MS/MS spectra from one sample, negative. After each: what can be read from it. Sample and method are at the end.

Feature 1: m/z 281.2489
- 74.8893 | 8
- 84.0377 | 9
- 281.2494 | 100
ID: Ion formula probably C18H33O2-. This scan alone may not settle the call. RT 9.9 min. Collision energy 77.

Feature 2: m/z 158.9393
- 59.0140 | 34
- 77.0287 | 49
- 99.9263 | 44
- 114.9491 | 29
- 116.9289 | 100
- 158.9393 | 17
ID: Likely inorganic or metal-containing ion. RT 9.9 min. Collision energy 77.

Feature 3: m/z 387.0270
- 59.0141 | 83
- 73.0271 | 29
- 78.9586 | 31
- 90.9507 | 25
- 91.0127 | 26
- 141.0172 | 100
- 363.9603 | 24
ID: Reads as salt cluster ion (C10H15O10Na4-). RT 9.9 min. Collision energy 77.

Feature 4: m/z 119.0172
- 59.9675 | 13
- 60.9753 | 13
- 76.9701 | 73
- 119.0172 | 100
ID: Ion formula probably C4H7O2S-. Class: Sulfonyls. RT 9.9 min. Collision energy 77.
Fragment ions: m/z 60.9753 CHOS- (C3H6O lost); m/z 76.9701 CHO2S- (C3H6 lost); m/z 119.0172 C4H7O2S- (precursor)

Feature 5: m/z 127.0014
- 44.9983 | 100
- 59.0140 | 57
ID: Reads as salt cluster ion (C3H4O4Na-). This scan alone may not settle the call. RT 9.9 min. Collision energy 77.

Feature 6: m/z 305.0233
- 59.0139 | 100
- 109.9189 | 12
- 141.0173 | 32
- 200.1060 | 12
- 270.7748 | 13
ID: Reads as salt cluster ion (C8H12O8Na3-). This scan alone may not settle the call. RT 9.9 min. Collision energy 77.

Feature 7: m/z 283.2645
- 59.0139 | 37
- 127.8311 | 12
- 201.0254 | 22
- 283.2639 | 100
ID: C18H35O2-; most likely C18H36O2 as [M-H]-. No structure assigned. RT 9.9 min. Collision energy 77.
Fragment ions: m/z 59.0139 C2H3O2-; m/z 283.2639 C18H35O2- (precursor)
Ranked candidates for C18H36O2 [M-H]-: Palmityl acetate, CCCCCCCCCCCCCCCCOC(C)=O, p=0.34; other, p=0.66

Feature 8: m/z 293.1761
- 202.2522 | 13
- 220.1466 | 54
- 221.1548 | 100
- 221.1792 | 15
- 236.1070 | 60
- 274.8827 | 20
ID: The ion is C17H25O4-. This scan alone may not settle the call. RT 9.9 min. Collision energy 77.
Fragment ions: m/z 220.1466 C14H20O2-•; m/z 221.1548 C14H21O2- (C3H4O2 lost)

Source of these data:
Organism: Escherichia coli
Acquired on: Thermo Orbitrap Exploris 240
Material: bacterial cell pellet
Time: 2 h
Strain: clinical isolate
Dose: 4x MIC
Title: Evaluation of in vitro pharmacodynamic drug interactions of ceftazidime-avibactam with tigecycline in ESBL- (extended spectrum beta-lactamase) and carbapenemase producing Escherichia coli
